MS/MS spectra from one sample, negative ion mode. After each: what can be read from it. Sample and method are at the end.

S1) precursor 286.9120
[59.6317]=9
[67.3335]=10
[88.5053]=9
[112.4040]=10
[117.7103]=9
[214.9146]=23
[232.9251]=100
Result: Likely inorganic or metal-containing ion. A better scan would help confirm this. Confidence 0.78. tR 16.1 min. CE 77.

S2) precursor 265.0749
[54.5399]=34
[59.0139]=100 [C2H3O2-]
[59.1213]=32
[70.2134]=31
[78.2217]=31
[96.9601]=35 [HO4S-]
Result: The ion is C10H17O6S-. A better scan would help confirm this. Confidence 0.91. tR 16.1 min. CE 77.

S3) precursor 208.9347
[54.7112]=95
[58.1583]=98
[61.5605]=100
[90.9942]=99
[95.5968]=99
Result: Ion formula probably C5H3Cl2N2OS-. A better scan would help confirm this. Much of the strong signal is not assigned to this ion. tR 16.1 min. CE 77.

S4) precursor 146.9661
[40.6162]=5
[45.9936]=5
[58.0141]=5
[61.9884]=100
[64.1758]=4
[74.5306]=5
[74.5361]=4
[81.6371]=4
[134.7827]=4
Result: Likely inorganic or metal-containing ion. A better scan would help confirm this. Confidence 0.78. tR 16.1 min. CE 77.

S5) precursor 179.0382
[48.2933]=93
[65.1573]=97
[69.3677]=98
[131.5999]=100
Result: Ion formula probably C6H11O4S-. A better scan would help confirm this. Much of the strong signal is not assigned to this ion. tR 16.1 min. CE 77.

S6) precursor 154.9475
[51.0216]=11
[59.0140]=11 [C2H3O2- loss of O2S2]
[76.9702]=22 [CHO2S- loss of CH2O2S]
[154.9476]=100 [C2H3O4S2- precursor]
Result: Ion formula probably C2H3O4S2-. A better scan would help confirm this. Confidence 0.84. The spectrum may be mixed. tR 16.1 min. CE 77.

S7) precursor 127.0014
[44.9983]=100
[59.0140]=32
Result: Probably not a sample metabolite as such: salt cluster ion, C3H4O4Na-. Confidence 0.97. tR 16.1 min. CE 77.

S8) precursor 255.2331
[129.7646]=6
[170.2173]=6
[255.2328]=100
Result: The ion is C16H31O2-. A better scan would help confirm this. tR 16.1 min. CE 77.

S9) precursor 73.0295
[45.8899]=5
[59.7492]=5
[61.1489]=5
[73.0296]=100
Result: The ion is C3H5O2-. A better scan would help confirm this. tR 16.1 min. CE 77.

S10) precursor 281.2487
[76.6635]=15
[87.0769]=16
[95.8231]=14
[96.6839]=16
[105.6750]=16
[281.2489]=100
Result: The ion is C18H33O2-. A better scan would help confirm this. tR 16.1 min. CE 77.

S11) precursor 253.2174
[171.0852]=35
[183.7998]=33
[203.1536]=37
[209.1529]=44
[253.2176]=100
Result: Ion C16H29O2-, likely [M-H]- of C16H30O2; structure open. The spectrum may be mixed. tR 16.1 min. CE 77.

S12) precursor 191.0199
[56.0979]=42
[87.0089]=70 [C3H3O3-]
[111.0087]=100 [C5H3O3- loss of CH4O4]
[123.4556]=36
Result: [M-H]- of C6H8O7; probably Citric acid, O=C(O)CC(O)(CC(=O)O)C(=O)O or a near isomer. A better scan would help confirm this. Confidence 0.78. tR 16.1 min. CE 77.
Ranked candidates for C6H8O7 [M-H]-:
- Citric acid, O=C(O)CC(O)(CC(=O)O)C(=O)O 44%
- 2-(dioxiran-3-ylmethyl)-2-hydroxybutanedioic acid, O=C(O)CC(O)(CC1OO1)C(=O)O 9%
- 4,5-dehydro-glucuronic acid, O=C(O)C1=C(O)C(O)C(O)C(O)O1 3%
- other 44%

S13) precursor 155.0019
[45.2825]=34
[76.9703]=100 [CHO2S- loss of C2H6O3]
[90.2494]=32
Result: Ion formula probably C3H7O5S-. A better scan would help confirm this. Confidence 0.87. tR 16.1 min. CE 77.
Ranked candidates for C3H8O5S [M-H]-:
- methyl 2,2-dihydroxyethanesulfonate, COS(=O)(=O)CC(O)O 11%
- other 89%

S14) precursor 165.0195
[51.1001]=12
[51.8396]=11
[54.1395]=13
[103.9699]=11
[106.6174]=14
[121.0297]=100 [C7H5O2- loss of CO2]
Result: Ion C8H5O4-, likely [M-H]- of C8H6O4; structure open. A better scan would help confirm this. Confidence 0.85. tR 16.1 min. CE 77.

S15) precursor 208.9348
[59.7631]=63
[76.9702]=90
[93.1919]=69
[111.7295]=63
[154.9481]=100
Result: Ion formula probably C2H6ClO5S2-. Another ion of the same compound would help confirm this. Much of the strong signal is not assigned to this ion. tR 16.1 min. CE 77.

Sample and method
Mass spectrometer: Thermo Orbitrap Exploris 240
Sample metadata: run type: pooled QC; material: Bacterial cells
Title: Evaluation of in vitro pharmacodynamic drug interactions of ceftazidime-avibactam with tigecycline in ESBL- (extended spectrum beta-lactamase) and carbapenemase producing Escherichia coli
